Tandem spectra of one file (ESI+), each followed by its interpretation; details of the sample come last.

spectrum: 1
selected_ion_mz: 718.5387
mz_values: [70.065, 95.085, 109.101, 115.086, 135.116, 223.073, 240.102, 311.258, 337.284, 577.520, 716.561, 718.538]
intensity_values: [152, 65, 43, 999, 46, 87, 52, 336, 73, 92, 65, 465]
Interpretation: Ion formula C39H77NO8P+; adduct and structure open. This scan alone may not settle the call. Some main peaks are unassigned, so the spectrum may be mixed. RT 19.4 min.

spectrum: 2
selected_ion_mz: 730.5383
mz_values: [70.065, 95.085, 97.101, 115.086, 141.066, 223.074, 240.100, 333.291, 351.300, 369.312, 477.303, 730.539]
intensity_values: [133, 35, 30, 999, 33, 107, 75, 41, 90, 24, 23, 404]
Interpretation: Best ion formula, uncertain: C40H77NO8P+. This scan alone may not settle the call. Some main peaks are unassigned, so the spectrum may be mixed. RT 19.4 min.

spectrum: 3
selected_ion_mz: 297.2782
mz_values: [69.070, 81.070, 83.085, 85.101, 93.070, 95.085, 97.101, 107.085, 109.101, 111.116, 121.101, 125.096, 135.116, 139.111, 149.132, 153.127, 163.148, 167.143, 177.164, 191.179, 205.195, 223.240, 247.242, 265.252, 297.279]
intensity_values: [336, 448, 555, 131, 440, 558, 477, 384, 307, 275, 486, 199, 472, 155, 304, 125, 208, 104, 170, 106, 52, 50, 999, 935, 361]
annotation: ["C5H9+", "C6H9+", "C6H11+", "C6H13+", "C7H9+", "C7H11+", "C7H13+", "C8H11+ (loss of C11H26O2)", "C8H13+ (loss of C11H24O2)", "C8H15+ (loss of C11H22O2)", "C9H13+ (loss of C10H24O2)", "C8H13O+ (loss of C11H24O)", "C10H15+ (loss of C9H22O2)", "C9H15O+ (loss of C10H22O)", "C11H17+ (loss of C8H20O2)", "C10H17O+ (loss of C9H20O)", "C12H19+ (loss of C7H18O2)", "C11H19O+ (loss of C8H18O)", null, null, null, "C16H31+ (loss of C3H6O2)", "C18H31+ (loss of CH6O2)", "C18H33O+ (loss of CH4O)", "C19H37O2+ precursor"]
Interpretation: Likely formula C19H36O2 ([M+H]+, ion C19H37O2+). Class: Fatty Acyls. RT 19.5 min.

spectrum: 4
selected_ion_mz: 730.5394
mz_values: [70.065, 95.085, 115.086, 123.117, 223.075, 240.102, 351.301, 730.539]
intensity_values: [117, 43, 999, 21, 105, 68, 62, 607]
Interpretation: Best ion formula, uncertain: C40H77NO8P+. This scan alone may not settle the call. Some main peaks are unassigned, so the spectrum may be mixed. RT 19.5 min.

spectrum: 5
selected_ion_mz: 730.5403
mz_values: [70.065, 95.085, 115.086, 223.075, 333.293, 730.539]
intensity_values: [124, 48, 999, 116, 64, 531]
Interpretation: Best ion formula, uncertain: C40H77NO8P+. This scan alone may not settle the call. Some main peaks are unassigned, so the spectrum may be mixed. RT 19.5 min.

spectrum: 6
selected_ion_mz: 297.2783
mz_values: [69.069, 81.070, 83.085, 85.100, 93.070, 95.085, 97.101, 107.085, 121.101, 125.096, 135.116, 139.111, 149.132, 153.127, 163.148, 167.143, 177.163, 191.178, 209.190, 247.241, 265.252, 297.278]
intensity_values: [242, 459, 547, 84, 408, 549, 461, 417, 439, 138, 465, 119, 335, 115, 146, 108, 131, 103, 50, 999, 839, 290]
annotation: ["C5H9+", "C6H9+", "C6H11+", "C6H13+", "C7H9+", "C7H11+", "C7H13+", "C8H11+ (loss of C11H26O2)", "C9H13+ (loss of C10H24O2)", "C8H13O+ (loss of C11H24O)", "C10H15+ (loss of C9H22O2)", "C9H15O+ (loss of C10H22O)", "C11H17+ (loss of C8H20O2)", "C10H17O+ (loss of C9H20O)", "C12H19+ (loss of C7H18O2)", "C11H19O+ (loss of C8H18O)", null, null, "C14H25O+ (loss of C5H12O)", "C18H31+ (loss of CH6O2)", "C18H33O+ (loss of CH4O)", "C19H37O2+ precursor"]
Interpretation: Likely formula C19H36O2 ([M+H]+, ion C19H37O2+). Class: Fatty Acyls. RT 19.5 min.

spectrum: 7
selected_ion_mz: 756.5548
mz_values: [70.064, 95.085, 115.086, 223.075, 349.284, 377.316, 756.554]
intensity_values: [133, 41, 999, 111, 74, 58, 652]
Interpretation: Small ions: 115.086 C5H11N2O+, 70.064 C4H8N+. RT 19.5 min.

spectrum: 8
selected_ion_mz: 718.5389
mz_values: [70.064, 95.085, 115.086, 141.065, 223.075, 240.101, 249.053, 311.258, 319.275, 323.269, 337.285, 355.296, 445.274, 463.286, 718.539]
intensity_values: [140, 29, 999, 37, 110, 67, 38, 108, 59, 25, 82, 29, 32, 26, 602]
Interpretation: Ion formula C39H77NO8P+; adduct and structure open. This scan alone may not settle the call. Some main peaks are unassigned, so the spectrum may be mixed. RT 19.6 min.

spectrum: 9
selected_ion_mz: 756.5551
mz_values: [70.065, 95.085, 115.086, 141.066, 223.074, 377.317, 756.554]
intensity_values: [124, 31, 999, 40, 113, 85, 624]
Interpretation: Small ions: 115.086 C5H11N2O+, 70.065 C4H8N+. RT 19.6 min.

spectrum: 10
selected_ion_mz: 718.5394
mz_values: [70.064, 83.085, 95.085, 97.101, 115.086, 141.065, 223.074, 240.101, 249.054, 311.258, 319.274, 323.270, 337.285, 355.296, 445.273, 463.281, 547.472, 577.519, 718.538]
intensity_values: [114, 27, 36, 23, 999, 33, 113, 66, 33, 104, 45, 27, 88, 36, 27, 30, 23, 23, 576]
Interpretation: Ion formula C39H77NO8P+; adduct and structure open. This scan alone may not settle the call. Some main peaks are unassigned, so the spectrum may be mixed. RT 19.6 min.

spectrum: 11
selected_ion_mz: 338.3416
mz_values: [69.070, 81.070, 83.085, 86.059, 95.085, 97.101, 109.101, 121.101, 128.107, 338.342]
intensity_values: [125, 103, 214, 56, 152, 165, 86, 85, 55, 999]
annotation: ["C5H9+", "C6H9+", "C6H11+", "C4H8NO+", "C7H11+", "C7H13+", "C8H13+", "C9H13+", "C7H14NO+", "C22H44NO+ precursor"]
Interpretation: Likely formula C22H43NO ([M+H]+, ion C22H44NO+). RT 19.6 min.

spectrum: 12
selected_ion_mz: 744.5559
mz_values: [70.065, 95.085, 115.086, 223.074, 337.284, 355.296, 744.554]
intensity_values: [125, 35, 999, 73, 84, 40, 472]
annotation: ["C4H8N+", null, "C5H11N2O+", null, null, "C23H40NaO+", "C47H71N5NaO+ precursor"]
Interpretation: Best ion formula, uncertain: C47H71N5NaO+. This scan alone may not settle the call. RT 19.6 min.

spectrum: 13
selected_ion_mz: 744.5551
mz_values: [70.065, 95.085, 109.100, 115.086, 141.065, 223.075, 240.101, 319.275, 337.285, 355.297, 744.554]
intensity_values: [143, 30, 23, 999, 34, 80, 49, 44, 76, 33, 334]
annotation: ["C4H8N+", null, null, "C5H11N2O+", null, null, null, "C20H35N2O+", null, null, "C47H71N5NaO+ precursor"]
Interpretation: Best ion formula, uncertain: C47H71N5NaO+. This scan alone may not settle the call. RT 19.7 min.

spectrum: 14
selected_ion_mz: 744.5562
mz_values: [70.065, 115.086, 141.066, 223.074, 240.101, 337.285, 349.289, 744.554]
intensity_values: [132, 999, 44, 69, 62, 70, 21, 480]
annotation: ["C4H8N+", "C5H11N2O+", null, null, null, null, null, "C47H71N5NaO+ precursor"]
Interpretation: Best ion formula, uncertain: C47H71N5NaO+. This scan alone may not settle the call. RT 19.7 min.

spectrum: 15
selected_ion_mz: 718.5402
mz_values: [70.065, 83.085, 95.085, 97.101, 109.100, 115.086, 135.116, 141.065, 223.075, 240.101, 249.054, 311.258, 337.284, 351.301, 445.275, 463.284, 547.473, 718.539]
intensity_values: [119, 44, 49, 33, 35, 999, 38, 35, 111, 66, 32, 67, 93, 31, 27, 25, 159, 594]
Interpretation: Best ion formula, uncertain: C39H77NO8P+. This scan alone may not settle the call. Some main peaks are unassigned, so the spectrum may be mixed. RT 19.8 min.

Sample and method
Sample origin: Vibrio
MS platform: impact II
Run details: extract: Lyophilized; strain: Of-T6-21; medium: agar
Study: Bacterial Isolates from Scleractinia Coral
